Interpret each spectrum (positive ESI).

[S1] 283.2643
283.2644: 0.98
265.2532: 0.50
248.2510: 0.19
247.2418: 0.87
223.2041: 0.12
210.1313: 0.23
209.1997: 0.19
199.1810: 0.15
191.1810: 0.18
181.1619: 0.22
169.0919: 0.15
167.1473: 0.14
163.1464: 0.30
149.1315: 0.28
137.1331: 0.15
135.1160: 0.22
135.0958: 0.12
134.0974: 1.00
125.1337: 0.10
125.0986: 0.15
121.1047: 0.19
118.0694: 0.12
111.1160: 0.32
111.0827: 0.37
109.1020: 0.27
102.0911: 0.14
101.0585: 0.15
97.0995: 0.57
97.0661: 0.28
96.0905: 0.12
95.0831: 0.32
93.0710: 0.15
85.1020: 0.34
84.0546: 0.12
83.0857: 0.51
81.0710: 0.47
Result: Ion formula probably C18H35O2+. This scan alone may not settle the call. tR 402 s.

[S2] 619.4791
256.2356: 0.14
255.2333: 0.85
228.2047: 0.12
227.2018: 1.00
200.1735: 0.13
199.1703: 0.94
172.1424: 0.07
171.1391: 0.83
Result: Ion formula probably C34H67O9+. Another ion of the same compound would help confirm this. tR 445 s.
Peaks:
255.2333 C16H31O2+
227.2018 C14H27O2+
199.1703 C12H23O2+
171.1391 C10H19O2+

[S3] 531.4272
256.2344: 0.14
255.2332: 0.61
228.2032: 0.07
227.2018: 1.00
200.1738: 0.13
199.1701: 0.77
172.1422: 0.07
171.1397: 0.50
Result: Ion formula probably C30H59O7+. tR 461 s.
Possible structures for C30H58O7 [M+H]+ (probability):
CCCCCCCCCCCC(=O)OCCOCCOCCOCCOC(=O)CCCCCCCCC 0.48
other 0.52
Peaks:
255.2332 C16H31O2+
227.2018 C14H27O2+
199.1701 C12H23O2+
171.1397 C10H19O2+

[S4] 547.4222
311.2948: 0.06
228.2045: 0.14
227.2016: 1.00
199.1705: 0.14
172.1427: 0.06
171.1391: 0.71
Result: [M+H]+ of C30H58O8; a weak lead is CCCCCCCCCCCC(=O)OCCOCCOCCOCCOCCOC(=O)CCCCCCC or something close to it. Likely class: Glycerolipids. tR 418 s.
Possible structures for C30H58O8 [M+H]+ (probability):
CCCCCCCCCCCC(=O)OCCOCCOCCOCCOCCOC(=O)CCCCCCC 0.70
CCCCCCCCCCCC(=O)OCCOCCOCCOCCOCCOC(=O)C(CC)CCCC 0.08
other 0.22
Peaks:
311.2948 C20H39O2+
227.2016 C14H27O2+
199.1705 C12H23O2+
171.1391 C10H19O2+

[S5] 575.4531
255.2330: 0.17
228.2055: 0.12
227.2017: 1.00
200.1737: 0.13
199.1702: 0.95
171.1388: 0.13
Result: [M+H]+ of C32H62O8; probably CCCCCCCCCCCC(=O)OCCOCCOCCOCCOCCOC(=O)CCCCCCCCC or a near isomer. Likely class: Glycerolipids. tR 451 s.
Possible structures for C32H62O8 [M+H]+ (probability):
CCCCCCCCCCCC(=O)OCCOCCOCCOCCOCCOC(=O)CCCCCCCCC 0.71
other 0.29
Peaks:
255.2330 C16H31O2+
227.2017 C14H27O2+
199.1702 C12H23O2+
171.1388 C10H19O2+

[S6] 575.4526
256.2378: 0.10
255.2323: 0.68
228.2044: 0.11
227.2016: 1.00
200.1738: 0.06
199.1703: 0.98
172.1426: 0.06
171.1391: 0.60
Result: Ion formula probably C32H63O8+. tR 453 s.
Possible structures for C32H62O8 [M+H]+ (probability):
CCCCCCCCCCCCCC(=O)OCCOCCOCCOCCOCCOC(=O)CCCCCCC (in silico) 0.16
other 0.84
Peaks:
255.2323 C16H31O2+
227.2016 C14H27O2+
199.1703 C12H23O2+
171.1391 C10H19O2+

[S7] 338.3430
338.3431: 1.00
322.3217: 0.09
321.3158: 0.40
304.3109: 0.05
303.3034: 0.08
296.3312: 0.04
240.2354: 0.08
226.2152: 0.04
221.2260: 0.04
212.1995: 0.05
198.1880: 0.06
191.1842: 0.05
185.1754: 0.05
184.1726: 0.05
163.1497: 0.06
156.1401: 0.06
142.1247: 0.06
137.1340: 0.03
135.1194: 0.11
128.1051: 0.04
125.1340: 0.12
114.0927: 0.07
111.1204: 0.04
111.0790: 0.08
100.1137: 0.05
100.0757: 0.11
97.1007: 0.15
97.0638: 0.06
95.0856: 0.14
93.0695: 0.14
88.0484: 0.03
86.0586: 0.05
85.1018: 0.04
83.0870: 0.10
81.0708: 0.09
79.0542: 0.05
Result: A weak lead: FA 22:1 amide, C22H43NO, [M+H]+. tR 447 s.
Peaks:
338.3431 C22H44NO+ (precursor)
321.3158 C22H41O+
296.3312 C20H42N+
163.1497 C12H19+
156.1401 C9H18NO+
137.1340 C10H17+
125.1340 C9H17+
114.0927 C6H12NO+
100.1137 C6H14N+
100.0757 C5H10NO+
97.1007 C7H13+
95.0856 C7H11+
93.0695 C7H9+
85.1018 C6H13+
83.0870 C6H11+
81.0708 C6H9+
79.0542 C6H7+

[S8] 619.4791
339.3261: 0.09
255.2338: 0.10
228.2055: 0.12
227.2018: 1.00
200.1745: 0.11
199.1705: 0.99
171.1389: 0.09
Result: Ion formula probably C34H67O9+. Another ion of the same compound would help confirm this. tR 443 s.
Peaks:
339.3261 C22H43O2+
255.2338 C16H31O2+
227.2018 C14H27O2+
199.1705 C12H23O2+
171.1389 C10H19O2+

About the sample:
Source: Homo sapiens
Acquired on: maXis
Material: feces (swab extract)
Extract: 90% ethanol
Study: AMG 500 09202016
Keywords: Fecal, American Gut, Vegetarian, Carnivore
